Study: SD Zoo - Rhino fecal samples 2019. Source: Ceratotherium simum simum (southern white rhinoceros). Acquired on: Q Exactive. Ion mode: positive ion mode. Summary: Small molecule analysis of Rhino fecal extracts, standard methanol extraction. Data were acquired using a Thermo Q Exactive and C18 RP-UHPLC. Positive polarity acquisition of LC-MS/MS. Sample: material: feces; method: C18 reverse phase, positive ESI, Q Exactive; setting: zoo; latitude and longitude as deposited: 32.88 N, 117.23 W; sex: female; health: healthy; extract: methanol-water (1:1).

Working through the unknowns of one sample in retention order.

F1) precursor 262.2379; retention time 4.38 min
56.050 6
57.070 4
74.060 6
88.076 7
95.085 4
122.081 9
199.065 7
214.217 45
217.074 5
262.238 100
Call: Tentatively N,N-bis(2-hydroxyethyl)decan-1-amine oxide, CCCCCCCCCC[N+]([O-])(CCO)CCO or a related isomer (C14H31NO3, [M+H]+). (p = 0.62).
Peaks:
56.050 C3H6N+
57.070 C4H9+
74.060 C3H8NO+
88.076 C4H10NO+
95.085 C7H11+
122.081 C4H12NO3+
214.217 C13H28NO+
262.238 C14H32NO3+ precursor
Ranked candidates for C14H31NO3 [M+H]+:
N,N-bis(2-hydroxyethyl)decan-1-amine oxide, CCCCCCCCCC[N+]([O-])(CCO)CCO, p=0.62
something else, p=0.38

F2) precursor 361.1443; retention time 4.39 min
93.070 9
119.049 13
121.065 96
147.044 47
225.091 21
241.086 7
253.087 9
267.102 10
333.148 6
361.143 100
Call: Formula candidates: C23H21O4+ (score 0.61, explains 74%). If C23H21O4+: assigned ions: 333.148 C22H21O3+, 267.102 C17H15O3+, 253.087 C16H13O3+, 241.086 C15H13O3+, 225.091 C15H13O2+, 147.044 C9H7O2+, 121.065 C8H9O+, 119.049 C8H7O+, 93.070 C7H9+.

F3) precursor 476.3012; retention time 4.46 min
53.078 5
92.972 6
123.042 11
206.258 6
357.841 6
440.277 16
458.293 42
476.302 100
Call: The ion is C27H42NO6+. A better scan would help confirm this.

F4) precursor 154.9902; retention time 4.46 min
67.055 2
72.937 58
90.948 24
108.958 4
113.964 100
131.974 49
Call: Likely inorganic or metal-containing ion. (p = 0.80)

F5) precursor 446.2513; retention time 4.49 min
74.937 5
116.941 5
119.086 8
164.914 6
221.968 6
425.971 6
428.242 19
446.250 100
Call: Best ion formula, uncertain: C23H37NNaO6+.

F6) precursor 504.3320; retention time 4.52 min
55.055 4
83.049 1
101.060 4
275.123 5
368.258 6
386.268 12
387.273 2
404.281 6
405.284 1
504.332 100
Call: Likely formula C29H45NO6 ([M+H]+, ion C29H46NO6+). (p = 0.75).
Peaks:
55.055 C4H7+
83.049 C5H7O+
101.060 C5H9O2+
368.258 C24H34NO2+
386.268 C24H36NO3+
404.281 C24H38NO4+
504.332 C29H46NO6+ precursor

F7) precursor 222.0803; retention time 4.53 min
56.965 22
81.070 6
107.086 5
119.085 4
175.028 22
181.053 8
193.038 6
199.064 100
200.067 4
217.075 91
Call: Reads as calcium adduct ion (CaC10H16NO2+). (p = 0.53)

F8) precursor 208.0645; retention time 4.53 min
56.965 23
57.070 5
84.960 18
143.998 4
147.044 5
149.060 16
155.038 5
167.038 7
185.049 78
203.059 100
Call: Reads as calcium adduct ion (CaC9H14NO2+). (p = 0.76)

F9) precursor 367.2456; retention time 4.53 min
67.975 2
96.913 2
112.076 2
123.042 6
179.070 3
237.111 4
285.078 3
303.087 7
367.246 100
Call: The ion is C19H36NaO5+. A better scan would help confirm this.

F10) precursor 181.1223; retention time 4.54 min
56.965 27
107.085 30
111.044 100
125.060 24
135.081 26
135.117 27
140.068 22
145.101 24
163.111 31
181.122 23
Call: Likely formula C11H16O2 ([M+H]+, ion C11H17O2+). (p = 0.83).
Peaks:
107.085 C8H11+
111.044 C6H7O2+
125.060 C7H9O2+
135.081 C9H11O+
135.117 C10H15+
145.101 C11H13+
163.111 C11H15O+
181.122 C11H17O2+ precursor

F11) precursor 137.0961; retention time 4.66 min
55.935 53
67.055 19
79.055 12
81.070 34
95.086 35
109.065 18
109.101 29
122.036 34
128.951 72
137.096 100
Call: The ion is C9H13O+. (p = 1.00).
Peaks:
67.055 C5H7+
79.055 C6H7+
81.070 C6H9+
95.086 C7H11+
109.065 C7H9O+
109.101 C8H13+
137.096 C9H13O+ precursor

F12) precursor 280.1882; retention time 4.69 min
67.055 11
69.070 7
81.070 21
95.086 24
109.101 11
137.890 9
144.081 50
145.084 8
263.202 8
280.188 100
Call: Small ions: 95.086 C7H11+, 81.070 C6H9+, 69.070 C5H9+, 67.055 C5H7+.

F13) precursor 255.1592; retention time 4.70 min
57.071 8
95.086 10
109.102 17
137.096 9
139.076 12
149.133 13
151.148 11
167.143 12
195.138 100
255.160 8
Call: Likely formula C14H22O4 ([M+H]+, ion C14H23O4+). (p = 0.90).
Peaks:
57.071 C4H9+
95.086 C7H11+
109.102 C8H13+
137.096 C9H13O+
139.076 C8H11O2+
149.133 C11H17+
151.148 C11H19+
167.143 C11H19O+
195.138 C12H19O2+
255.160 C14H23O4+ precursor

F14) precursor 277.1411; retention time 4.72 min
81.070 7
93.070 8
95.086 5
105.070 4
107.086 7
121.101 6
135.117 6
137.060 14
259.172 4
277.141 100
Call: Likely formula C14H22O4 ([M+Na]+, ion C14H22NaO4+). This ion alone may not settle the call. (p = 0.85).
Peaks:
81.070 C6H9+
93.070 C7H9+
95.086 C7H11+
105.070 C8H9+
107.086 C8H11+
121.101 C9H13+
135.117 C10H15+
137.060 C8H9O2+
277.141 C14H22NaO4+ precursor

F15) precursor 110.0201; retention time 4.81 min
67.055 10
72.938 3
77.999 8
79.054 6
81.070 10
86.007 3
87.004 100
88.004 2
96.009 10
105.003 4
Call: Unassigned.

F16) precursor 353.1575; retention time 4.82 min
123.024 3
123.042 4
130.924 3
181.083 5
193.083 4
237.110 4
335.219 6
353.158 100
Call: Best ion formula, uncertain: C16H26NaO7+. A better scan would help confirm this. (p = 0.81).
Peaks:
123.042 C5H8NaO2+
181.083 C8H14NaO3+
193.083 C9H14NaO3+
237.110 C11H18NaO4+
353.158 C16H26NaO7+ precursor
Ranked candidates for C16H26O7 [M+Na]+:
4-decyl-3-hydroxy-5-oxooxolane-2,3-dicarboxylic acid, CCCCCCCCCCC1C(=O)OC(C(=O)O)C1(O)C(=O)O, p=0.10
something else, p=0.90

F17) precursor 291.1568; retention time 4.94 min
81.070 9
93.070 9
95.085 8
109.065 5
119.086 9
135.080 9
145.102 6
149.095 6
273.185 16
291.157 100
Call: Likely formula C15H24O4 ([M+Na]+, ion C15H24NaO4+). (p = 0.72).
Peaks:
81.070 C6H9+
93.070 C7H9+
95.085 C7H11+
109.065 C7H9O+
119.086 C9H11+
135.080 C9H11O+
145.102 C11H13+
291.157 C15H24NaO4+ precursor

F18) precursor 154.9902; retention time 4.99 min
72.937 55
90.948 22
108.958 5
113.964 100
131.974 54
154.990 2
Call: Likely inorganic or metal-containing ion. (p = 0.80)

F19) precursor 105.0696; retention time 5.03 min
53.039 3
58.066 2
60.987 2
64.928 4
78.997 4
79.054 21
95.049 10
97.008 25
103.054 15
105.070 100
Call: The ion is C8H9+.

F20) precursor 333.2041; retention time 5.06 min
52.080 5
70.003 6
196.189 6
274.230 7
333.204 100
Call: Best ion formula, uncertain: C18H30NaO4+. A better scan would help confirm this.

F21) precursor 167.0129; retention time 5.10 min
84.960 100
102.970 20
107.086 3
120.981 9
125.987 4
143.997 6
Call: Likely inorganic or metal-containing ion. (p = 0.80)

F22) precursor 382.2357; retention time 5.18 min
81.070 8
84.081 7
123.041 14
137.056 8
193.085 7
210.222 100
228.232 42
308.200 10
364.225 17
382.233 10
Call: Best ion formula, uncertain: C17H37NO6P+. (p = 0.66).
Peaks:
81.070 C6H9+
84.081 C5H10N+
210.222 C14H28N+
228.232 C14H30NO+
364.225 C17H35NO5P+
382.233 C17H37NO6P+ precursor

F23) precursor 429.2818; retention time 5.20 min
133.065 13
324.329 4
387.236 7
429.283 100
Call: Best ion formula, uncertain: C21H42NaO7+. This ion alone may not settle the call. (p = 0.62).
Peaks:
133.065 C9H9O+
387.236 C18H36NaO7+
429.283 C21H42NaO7+ precursor

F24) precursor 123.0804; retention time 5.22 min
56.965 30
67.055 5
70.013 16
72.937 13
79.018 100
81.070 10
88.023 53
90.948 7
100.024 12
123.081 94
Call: Likely formula C8H10O ([M+H]+, ion C8H11O+).

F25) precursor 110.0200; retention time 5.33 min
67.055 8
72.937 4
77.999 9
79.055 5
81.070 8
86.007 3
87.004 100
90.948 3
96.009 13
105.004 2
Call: No annotation.

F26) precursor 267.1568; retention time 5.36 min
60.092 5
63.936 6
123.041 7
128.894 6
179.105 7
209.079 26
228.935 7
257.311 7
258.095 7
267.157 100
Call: Best ion formula, uncertain: C13H24NaO4+. A better scan would help confirm this. (p = 0.86).
Peaks:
123.041 C5H8NaO2+
179.105 C9H16NaO2+
209.079 C9H14NaO4+
267.157 C13H24NaO4+ precursor
Ranked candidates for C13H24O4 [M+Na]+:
5-(2-methylpropanoyloxy)pentyl 2-methylpropanoate, CC(C)C(=O)OCCCCCOC(=O)C(C)C, p=0.10
CC(C)C(=O)OCC(C)(C)COC(=O)C(C)C, p=0.05
(3-butanoyloxy-2,2-dimethylpropyl) butanoate, CCCC(=O)OCC(C)(C)COC(=O)CCC, p=0.03
something else, p=0.82

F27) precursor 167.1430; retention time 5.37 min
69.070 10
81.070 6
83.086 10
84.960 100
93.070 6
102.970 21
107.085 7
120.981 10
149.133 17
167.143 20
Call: The ion is C11H19O+. Some main peaks are unassigned, so the spectrum may be mixed.

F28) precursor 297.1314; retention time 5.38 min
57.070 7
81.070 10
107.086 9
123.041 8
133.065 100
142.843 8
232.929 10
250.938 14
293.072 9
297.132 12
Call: Small ions: 107.086 C8H11+, 81.070 C6H9+. Formula candidates: C19H21OS+ (score 0.23, explains 48%).

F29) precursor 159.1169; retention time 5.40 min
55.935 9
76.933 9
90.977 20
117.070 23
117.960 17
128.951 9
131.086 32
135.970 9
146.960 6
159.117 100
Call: Best ion formula, uncertain: C12H15+.

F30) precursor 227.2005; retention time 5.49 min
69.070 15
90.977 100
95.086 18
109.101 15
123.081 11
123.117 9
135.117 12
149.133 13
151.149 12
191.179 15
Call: Likely formula C14H26O2 ([M+H]+, ion C14H27O2+). Some main peaks are unassigned, so the spectrum may be mixed.
